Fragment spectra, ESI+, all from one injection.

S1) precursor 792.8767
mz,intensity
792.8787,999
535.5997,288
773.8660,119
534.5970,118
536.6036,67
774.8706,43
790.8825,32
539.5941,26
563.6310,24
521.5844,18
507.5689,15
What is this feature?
Ion formula probably C54H112NO+. What was isolated is the M+2 isotope of that ion. RT = 73.6 min

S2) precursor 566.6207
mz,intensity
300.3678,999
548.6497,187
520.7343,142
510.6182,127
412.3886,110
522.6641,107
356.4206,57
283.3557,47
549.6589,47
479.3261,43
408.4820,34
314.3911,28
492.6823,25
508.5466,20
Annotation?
Ion formula C38H80NO+; adduct and structure open. This scan alone may not settle the call. RT = 73.6 min

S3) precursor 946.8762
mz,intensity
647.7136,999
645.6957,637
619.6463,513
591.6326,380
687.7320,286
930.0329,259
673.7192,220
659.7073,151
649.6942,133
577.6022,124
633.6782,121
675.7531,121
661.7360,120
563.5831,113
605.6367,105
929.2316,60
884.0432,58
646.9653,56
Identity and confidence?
Ion formula probably C60H116NO6+. RT = 73.7 min

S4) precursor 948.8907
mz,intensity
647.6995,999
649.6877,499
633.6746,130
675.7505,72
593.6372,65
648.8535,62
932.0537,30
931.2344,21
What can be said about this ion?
Ion formula C60H118NO6+; adduct and structure open. This scan alone may not settle the call. RT = 73.8 min

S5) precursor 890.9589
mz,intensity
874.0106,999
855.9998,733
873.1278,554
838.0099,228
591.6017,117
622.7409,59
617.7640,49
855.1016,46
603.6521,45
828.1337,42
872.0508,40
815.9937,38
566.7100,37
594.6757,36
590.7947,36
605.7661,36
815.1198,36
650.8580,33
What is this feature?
Ion formula probably C60H124NO2+. This scan alone may not settle the call. Much of the strong signal is not assigned to this ion. RT = 73.8 min

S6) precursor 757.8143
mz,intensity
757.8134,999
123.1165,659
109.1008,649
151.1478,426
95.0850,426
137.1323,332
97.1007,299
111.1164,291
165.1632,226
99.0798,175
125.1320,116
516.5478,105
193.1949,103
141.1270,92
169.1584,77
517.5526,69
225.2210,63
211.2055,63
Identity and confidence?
Ranked ion formulas (unconfirmed): C53H105O+ 0.74. The first would be C53H104O as [M+H]+. If C53H105O+: main product ions: 225.2210 C15H29O+, 211.2055 C14H27O+, 193.1949 C14H25+, 169.1584 C11H21O+, 165.1632 C12H21+, 151.1478 C11H19+, 141.1270 C9H17O+, 137.1323 C10H17+, 125.1320 C9H17+, 123.1165 C9H15+, 111.1164 C8H15+, 109.1008 C8H13+, 99.0798 C6H11O+, 97.1007 C7H13+, 95.0850 C7H11+. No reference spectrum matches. RT = 73.8 min

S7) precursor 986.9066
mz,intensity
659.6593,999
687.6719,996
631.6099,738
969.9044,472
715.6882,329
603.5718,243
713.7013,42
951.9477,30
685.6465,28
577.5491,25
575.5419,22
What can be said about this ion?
Ion formula probably C63H120NO6+. This scan alone may not settle the call. RT = 73.9 min

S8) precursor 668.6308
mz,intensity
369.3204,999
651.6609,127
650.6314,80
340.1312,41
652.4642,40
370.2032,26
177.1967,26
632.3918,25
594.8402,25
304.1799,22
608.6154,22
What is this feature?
Ion formula probably C45H82NO2+. This scan alone may not settle the call. Much of the strong signal is not assigned to this ion. RT = 73.9 min

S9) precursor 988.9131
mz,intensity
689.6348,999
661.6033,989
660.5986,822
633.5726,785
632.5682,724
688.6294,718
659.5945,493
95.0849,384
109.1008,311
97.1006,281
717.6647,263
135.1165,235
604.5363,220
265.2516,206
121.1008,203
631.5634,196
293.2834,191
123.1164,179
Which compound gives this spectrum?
Ion formula probably C63H120NO6+. What was isolated is the M+2 isotope of that ion. RT = 73.9 min

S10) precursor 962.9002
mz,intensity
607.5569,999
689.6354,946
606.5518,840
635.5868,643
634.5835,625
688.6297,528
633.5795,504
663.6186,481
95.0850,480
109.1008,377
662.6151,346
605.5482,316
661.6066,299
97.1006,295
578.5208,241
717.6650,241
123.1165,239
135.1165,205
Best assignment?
Ion formula C61H118NO6+; adduct and structure open. What was isolated is the M+2 isotope of that ion. RT = 73.9 min

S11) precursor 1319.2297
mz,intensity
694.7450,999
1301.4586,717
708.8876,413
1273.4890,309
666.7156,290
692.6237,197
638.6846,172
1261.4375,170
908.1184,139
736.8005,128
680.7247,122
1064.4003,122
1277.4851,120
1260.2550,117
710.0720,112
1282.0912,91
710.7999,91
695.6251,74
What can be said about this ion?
Ion formula probably C90H160NO4+. This ion alone may not settle the call. Much of the strong signal is not assigned to this ion. RT = 74.0 min

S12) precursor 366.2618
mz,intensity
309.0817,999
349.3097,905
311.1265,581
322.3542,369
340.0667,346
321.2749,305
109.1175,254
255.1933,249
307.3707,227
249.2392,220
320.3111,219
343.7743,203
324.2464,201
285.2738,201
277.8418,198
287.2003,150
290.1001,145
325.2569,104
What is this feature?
Ion formula probably C21H36NO4+. RT = 74.1 min

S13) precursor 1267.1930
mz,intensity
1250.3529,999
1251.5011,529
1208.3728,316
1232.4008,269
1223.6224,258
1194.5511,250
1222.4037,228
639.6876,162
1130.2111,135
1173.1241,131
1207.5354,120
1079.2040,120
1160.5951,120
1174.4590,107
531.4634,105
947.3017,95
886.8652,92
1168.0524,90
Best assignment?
Ion formula probably C86H156NO4+. This ion alone may not settle the call. Much of the strong signal is not assigned to this ion. RT = 74.2 min

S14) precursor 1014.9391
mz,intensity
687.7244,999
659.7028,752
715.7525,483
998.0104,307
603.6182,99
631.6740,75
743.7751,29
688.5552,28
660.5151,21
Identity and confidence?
Ion formula probably C65H124NO6+. RT = 74.4 min.
Annotated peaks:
  631.6740 C44H87O+
  659.7028 C46H91O+

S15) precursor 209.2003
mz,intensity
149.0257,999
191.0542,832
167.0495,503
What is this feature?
Ion formula C13H25N2+; adduct and structure open. This scan alone may not settle the call. Much of the strong signal is not assigned to this ion. RT = 74.4 min

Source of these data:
Source: Homo sapiens
Instrument: LTQ Orbitrap Velos
Material: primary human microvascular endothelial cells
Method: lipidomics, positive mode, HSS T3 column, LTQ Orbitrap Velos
Time: 12 h
Extract: MPLEx chloroform phase (lipids)
Treatment: mock infection
Data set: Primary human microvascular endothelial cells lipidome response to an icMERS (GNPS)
